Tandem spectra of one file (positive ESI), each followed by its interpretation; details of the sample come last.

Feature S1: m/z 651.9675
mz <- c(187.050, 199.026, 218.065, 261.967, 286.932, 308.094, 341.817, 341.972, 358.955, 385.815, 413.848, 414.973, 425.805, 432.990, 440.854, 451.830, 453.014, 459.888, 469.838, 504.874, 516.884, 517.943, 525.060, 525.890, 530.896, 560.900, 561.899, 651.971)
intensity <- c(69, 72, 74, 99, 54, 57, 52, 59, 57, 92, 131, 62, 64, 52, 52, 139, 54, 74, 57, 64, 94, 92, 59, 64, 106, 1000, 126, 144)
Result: Likely inorganic or metal-containing ion. Retention 1.1 min.

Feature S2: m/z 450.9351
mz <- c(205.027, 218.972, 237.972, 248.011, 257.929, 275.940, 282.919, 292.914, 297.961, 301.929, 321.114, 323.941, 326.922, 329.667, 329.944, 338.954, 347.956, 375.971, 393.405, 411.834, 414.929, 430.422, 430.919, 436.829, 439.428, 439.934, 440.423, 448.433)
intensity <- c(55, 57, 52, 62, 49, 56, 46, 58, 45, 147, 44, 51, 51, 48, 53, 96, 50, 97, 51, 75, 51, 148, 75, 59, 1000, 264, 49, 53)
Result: Likely inorganic or metal-containing ion. Retention 1.5 min.

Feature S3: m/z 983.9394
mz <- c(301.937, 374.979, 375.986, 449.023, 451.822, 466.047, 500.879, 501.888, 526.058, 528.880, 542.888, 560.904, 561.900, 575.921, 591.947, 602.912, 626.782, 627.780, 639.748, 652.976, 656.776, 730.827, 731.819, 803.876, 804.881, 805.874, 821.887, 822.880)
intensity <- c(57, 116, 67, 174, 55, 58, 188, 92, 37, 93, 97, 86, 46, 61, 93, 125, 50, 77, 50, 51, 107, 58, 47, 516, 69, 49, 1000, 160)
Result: Neutral losses: C6H10O5 to 821.887, C6H12O6 to 803.876. Retention 1.9 min.

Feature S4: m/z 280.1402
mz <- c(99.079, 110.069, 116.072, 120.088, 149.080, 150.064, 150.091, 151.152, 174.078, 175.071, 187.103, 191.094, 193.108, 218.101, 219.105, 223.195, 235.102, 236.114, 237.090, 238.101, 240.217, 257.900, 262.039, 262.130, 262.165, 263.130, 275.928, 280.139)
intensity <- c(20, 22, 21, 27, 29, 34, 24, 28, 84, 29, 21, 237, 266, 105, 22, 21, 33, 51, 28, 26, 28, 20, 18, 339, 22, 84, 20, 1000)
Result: Neutral losses: H2O to 262.130. Ranked ion formulas (unconfirmed): C11H22NO7+ 0.20; C12H26NO2S2+ 0.09. Retention 2.1 min.

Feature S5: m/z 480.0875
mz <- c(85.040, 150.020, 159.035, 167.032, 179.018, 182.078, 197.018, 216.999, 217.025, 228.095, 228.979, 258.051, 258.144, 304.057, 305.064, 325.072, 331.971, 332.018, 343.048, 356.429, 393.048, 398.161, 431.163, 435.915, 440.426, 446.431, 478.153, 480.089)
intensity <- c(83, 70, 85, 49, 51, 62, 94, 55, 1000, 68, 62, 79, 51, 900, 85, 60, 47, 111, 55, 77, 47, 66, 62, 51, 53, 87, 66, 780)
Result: Neutral losses: C6H8O6 to 304.057. Low-mass fragments fit 85.040 C3H5N2O+. Retention 2.2 min.

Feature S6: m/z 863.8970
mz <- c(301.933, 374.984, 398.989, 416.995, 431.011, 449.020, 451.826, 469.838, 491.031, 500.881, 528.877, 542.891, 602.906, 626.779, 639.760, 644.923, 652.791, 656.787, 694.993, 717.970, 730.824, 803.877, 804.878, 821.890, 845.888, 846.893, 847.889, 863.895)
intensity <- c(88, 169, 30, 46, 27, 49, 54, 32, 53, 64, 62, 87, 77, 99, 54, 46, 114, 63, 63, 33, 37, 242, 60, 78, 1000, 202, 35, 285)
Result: Neutral losses: H2O to 845.888, C2H4O2 to 803.877. Retention 2.3 min.

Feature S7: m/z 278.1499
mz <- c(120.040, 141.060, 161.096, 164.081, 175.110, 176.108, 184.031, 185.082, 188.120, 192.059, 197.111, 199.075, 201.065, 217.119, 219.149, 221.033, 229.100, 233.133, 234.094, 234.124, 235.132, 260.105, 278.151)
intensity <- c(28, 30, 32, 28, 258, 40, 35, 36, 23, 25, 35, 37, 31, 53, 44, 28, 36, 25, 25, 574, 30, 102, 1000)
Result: Ranked ion formulas (unconfirmed): C14H20N3O3+ 0.37. Retention 2.3 min.

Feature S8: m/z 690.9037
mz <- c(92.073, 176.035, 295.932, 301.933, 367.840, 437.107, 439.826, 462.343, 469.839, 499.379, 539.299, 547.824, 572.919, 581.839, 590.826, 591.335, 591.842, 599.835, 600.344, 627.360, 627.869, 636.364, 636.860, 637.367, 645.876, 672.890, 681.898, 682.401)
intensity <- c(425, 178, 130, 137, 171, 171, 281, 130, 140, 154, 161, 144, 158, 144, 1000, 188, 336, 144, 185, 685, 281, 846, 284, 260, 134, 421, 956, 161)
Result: Likely inorganic or metal-containing ion. Retention 2.4 min.

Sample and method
Species: Homo sapiens
Instrument: maXis impact HD
Preparation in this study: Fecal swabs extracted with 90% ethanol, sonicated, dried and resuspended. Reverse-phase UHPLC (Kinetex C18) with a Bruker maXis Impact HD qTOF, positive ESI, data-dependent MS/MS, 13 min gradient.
Material: stool (fecal swab)
Method: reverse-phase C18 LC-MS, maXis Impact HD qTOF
Extract: 90% ethanol-water
Dataset: American Gut Phase 1 - Metabolomics
Tags: human, stool, fecal, metabolome
